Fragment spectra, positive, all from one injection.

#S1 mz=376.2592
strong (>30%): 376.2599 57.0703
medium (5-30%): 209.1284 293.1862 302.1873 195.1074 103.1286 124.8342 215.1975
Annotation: [M+H]+ of C21H33N3O3; best candidate, uncertain: CC(C)(C)C(=O)Nc1cc(NC(=O)C(C)(C)C)cc(NC(=O)C(C)(C)C)c1. RT = 395 s.
Ranked candidates for C21H33N3O3 [M+H]+: CC(C)(C)C(=O)Nc1cc(NC(=O)C(C)(C)C)cc(NC(=O)C(C)(C)C)c1 60% | CC(C)CC(=O)Nc1cc(NC(=O)C(C)(C)C)cc(NC(=O)C(C)(C)C)c1 7% | CC(C)(C)C(=O)Nc1cccc(NC(=O)C(C)(C)C)c1NC(=O)C(C)(C)C 3% | CC(C)(C)C(=O)Nc1ccc(NC(=O)C(C)(C)C)c(NC(=O)C(C)(C)C)c1 3% | none of these 27%
Peak formulas, by exact mass: 57.0703: C4H9+ | 209.1284: C11H17N2O2+ (loss of C10H17NO) | 293.1862: C16H25N2O3+ (loss of C5H9N) | 302.1873: C17H24N3O2+ (loss of C4H10O) | 376.2599: precursor

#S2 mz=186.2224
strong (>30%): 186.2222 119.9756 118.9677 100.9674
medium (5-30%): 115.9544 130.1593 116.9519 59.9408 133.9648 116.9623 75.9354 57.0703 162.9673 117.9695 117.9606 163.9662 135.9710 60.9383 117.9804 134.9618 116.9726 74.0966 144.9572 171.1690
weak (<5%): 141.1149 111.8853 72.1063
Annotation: The ion is C12H28N+. This scan alone may not settle the call. Much of the strong signal is not assigned to this ion. RT = 386 s

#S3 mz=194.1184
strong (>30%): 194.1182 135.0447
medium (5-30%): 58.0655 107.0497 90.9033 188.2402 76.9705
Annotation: Tentatively (4-carboxyphenyl)methyl-trimethylazanium, C[N+](C)(C)Cc1ccc(C(=O)O)cc1 or a related isomer (C11H16NO2, [M]+). RT = 385 s.
Ranked candidates for C11H16NO2 [M]+: (4-carboxyphenyl)methyl-trimethylazanium, C[N+](C)(C)Cc1ccc(C(=O)O)cc1 34% | (3-carboxyphenyl)methyl-trimethylazanium, C[N+](C)(C)Cc1cccc(C(=O)O)c1 6% | none of these 60%
Peak formulas, by exact mass: 58.0655: C3H8N+ (loss of C8H8O2) | 107.0497: C7H7O+ (loss of C4H9NO) | 135.0447: C8H7O2+ (loss of C3H9N) | 194.1182: precursor

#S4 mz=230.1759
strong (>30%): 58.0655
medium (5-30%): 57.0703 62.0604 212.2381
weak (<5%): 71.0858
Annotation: The ion is C12H24NO3+. This scan alone may not settle the call. RT = 378 s.
Peak formulas, by exact mass: 57.0703: C4H9+ (loss of C8H15NO3) | 58.0655: C3H8N+ (loss of C9H16O3) | 62.0604: C2H8NO+ (loss of C10H16O2) | 71.0858: C5H11+ (loss of C7H13NO3)

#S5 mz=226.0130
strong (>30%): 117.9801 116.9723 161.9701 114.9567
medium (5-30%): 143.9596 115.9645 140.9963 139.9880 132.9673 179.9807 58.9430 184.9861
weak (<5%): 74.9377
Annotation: Reads as inorganic or metal-containing ion. RT = 388 s

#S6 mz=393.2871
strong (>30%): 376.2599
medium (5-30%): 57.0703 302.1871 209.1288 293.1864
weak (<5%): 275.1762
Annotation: [M+NH4]+ of C21H33N3O3; best candidate, uncertain: CC(C)(C)C(=O)Nc1cc(NC(=O)C(C)(C)C)cc(NC(=O)C(C)(C)C)c1. Class: Benzene and substituted derivatives. RT = 391 s.
Ranked candidates for C21H33N3O3 [M+NH4]+: CC(C)(C)C(=O)Nc1cc(NC(=O)C(C)(C)C)cc(NC(=O)C(C)(C)C)c1 60% | none of these 40%
Peak formulas, by exact mass: 57.0703: C4H9+ | 209.1288: C11H17N2O2+ (loss of C10H20N2O) | 275.1762: C16H23N2O2+ (loss of C5H14N2O) | 293.1864: C16H25N2O3+ (loss of C5H12N2) | 376.2599: C21H34N3O3+ (loss of NH3)

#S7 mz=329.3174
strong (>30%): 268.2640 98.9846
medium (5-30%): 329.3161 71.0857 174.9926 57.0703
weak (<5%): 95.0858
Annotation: Tentatively N,N-dimethyl-3-(tetradecanoylamino)propan-1-amine oxide, CCCCCCCCCCCCCC(=O)NCCC[N+](C)(C)[O-] or a related isomer (C19H40N2O2, [M+H]+). This scan alone may not settle the call. RT = 394 s.
Ranked candidates for C19H40N2O2 [M+H]+: N,N-dimethyl-3-(tetradecanoylamino)propan-1-amine oxide, CCCCCCCCCCCCCC(=O)NCCC[N+](C)(C)[O-] 63% | none of these 37%
Peak formulas, by exact mass: 57.0703: C4H9+ | 71.0857: C5H11+ | 95.0858: C7H11+ | 268.2640: C17H34NO+ (loss of C2H7NO) | 329.3161: precursor

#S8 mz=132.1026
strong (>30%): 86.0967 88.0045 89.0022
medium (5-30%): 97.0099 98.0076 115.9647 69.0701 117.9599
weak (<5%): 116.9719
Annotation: Ion C6H14NO2+, likely [M+H]+ of C6H13NO2; structure open. Much of the strong signal is not assigned to this ion. RT = 394 s

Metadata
Instrument: Q Exactive
Run type: blank
Data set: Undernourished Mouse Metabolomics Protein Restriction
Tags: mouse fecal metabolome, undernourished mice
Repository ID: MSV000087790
